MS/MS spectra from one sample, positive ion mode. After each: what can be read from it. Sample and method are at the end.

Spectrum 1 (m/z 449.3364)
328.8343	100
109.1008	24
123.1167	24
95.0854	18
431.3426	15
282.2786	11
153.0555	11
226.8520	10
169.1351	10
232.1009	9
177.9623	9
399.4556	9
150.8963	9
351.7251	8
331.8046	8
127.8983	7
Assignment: Best ion formula, uncertain: C26H45N2O4+. This scan alone may not settle the call. RT 12.5 min.

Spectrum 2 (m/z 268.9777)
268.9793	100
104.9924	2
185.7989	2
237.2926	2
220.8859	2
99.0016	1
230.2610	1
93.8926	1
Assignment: Reads as inorganic or metal-containing ion. This scan alone may not settle the call. Estimated probability 0.78. RT 13.1 min.

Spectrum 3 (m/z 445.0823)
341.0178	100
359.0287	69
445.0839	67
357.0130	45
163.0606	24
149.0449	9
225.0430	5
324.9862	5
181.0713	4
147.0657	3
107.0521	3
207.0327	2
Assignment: Reads as siloxane background ion. Estimated probability 0.95. RT 12.8 min.

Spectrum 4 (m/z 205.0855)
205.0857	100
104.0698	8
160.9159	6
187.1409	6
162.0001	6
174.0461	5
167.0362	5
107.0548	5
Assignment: Best ion formula, uncertain: C12H13O3+. This scan alone may not settle the call. RT 12.5 min.

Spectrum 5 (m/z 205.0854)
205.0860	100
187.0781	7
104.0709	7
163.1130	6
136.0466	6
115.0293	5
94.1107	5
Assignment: Best ion formula, uncertain: C12H13O3+. This scan alone may not settle the call. RT 12.7 min.

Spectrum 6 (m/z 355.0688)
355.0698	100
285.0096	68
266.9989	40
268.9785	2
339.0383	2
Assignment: Reads as siloxane background ion. Estimated probability 0.95. RT 13.2 min.

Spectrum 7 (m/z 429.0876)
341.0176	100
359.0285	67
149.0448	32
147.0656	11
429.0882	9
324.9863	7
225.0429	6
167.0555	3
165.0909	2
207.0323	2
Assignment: Reads as siloxane background ion. Estimated probability 0.95. RT 12.7 min.

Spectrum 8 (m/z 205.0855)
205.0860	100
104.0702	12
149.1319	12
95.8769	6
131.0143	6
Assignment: Best ion formula, uncertain: C12H13O3+. This scan alone may not settle the call. RT 12.9 min.

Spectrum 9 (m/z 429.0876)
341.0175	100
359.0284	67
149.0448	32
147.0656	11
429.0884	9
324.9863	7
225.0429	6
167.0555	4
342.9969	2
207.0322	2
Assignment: Reads as siloxane background ion. Estimated probability 0.95. RT 13.2 min.

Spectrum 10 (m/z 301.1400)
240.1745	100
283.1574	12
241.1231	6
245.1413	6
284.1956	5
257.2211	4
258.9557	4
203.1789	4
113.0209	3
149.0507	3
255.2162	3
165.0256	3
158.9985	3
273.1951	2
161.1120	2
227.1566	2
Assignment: Composition C16H22NaO4+; not identified further. This ion alone may not settle the call. RT 12.5 min.

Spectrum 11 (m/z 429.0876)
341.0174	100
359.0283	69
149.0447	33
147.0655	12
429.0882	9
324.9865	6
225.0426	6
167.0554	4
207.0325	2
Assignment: Reads as siloxane background ion. Estimated probability 0.95. RT 12.9 min.

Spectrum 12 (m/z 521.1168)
280.9842	100	C15H8BrN+•
503.2491	70
502.4570	58
298.9136	55
222.9502	54	C8H4BrN2O+
297.0780	44
504.2706	10
417.0254	9
461.1372	9
357.0952	8	C19H22BrN2+
282.7978	8
505.0267	6
206.8475	5
367.4420	4
366.4152	4
224.9510	4
489.0075	4
485.3066	4
264.1878	4
432.9776	3
447.2274	3
163.0098	3
435.8409	3
226.9994	2
474.4832	2
149.0445	2
384.8617	2
277.2562	2
Assignment: Best ion formula, uncertain: C26H26BrN4O3+. Estimated probability 0.66. RT 12.4 min.
Candidates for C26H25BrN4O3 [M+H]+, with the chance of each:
  Zaurategrast, O=C(O)C(Cc1ccc(Nc2nccc3ccncc23)cc1)NC1=C(Br)C(=O)C12CCCCC2: 0.30
  something else: 0.70

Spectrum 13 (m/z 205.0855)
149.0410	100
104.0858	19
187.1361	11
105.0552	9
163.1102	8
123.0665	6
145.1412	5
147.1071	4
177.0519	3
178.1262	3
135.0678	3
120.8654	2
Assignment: Best ion formula, uncertain: C12H13O3+. This scan alone may not settle the call. Some main peaks are unassigned, so the spectrum may be mixed. RT 12.5 min.

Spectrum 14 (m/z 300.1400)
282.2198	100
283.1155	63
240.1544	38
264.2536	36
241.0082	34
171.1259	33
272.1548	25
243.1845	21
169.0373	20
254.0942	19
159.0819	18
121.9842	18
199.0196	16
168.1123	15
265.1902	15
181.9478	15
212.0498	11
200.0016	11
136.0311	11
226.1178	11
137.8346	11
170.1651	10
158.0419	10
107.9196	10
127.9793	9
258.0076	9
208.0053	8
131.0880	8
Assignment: Not annotated. RT 12.5 min.

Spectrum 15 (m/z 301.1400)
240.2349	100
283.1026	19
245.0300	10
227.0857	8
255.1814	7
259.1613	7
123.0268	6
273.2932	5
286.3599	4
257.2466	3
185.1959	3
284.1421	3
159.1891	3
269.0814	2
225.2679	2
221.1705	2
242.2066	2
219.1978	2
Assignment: Best ion formula, uncertain: C16H22NaO4+. This scan alone may not settle the call. RT 12.7 min.

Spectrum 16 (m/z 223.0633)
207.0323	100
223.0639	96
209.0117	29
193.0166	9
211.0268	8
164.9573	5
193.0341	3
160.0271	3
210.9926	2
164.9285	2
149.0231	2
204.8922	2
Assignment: Reads as siloxane background ion. Estimated probability 0.95. RT 12.1 min.

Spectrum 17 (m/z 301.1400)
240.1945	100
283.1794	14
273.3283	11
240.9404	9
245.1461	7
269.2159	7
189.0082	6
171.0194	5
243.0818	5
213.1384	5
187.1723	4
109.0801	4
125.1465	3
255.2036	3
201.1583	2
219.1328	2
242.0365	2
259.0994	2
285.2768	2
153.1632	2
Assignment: Composition C16H22NaO4+; not identified further. This scan alone may not settle the call. RT 12.2 min.

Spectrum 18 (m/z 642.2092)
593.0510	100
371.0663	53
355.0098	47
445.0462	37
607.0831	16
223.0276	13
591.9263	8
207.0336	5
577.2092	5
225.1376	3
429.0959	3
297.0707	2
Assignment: Reads as siloxane background ion. This scan alone may not settle the call. Estimated probability 0.93. RT 13.1 min.

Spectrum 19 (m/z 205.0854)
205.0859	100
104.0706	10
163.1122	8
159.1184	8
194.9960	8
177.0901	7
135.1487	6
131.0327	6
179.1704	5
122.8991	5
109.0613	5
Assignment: Best ion formula, uncertain: C12H13O3+. This scan alone may not settle the call. RT 12.3 min.

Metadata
Organism or sample type: Homo sapiens
Mass spectrometer: LTQ Velos ETD
Sample: method: LC-MS/MS lipidomics, positive mode; clinical group: undiagnosed disease network participant (proband or relative); material: blood plasma
Data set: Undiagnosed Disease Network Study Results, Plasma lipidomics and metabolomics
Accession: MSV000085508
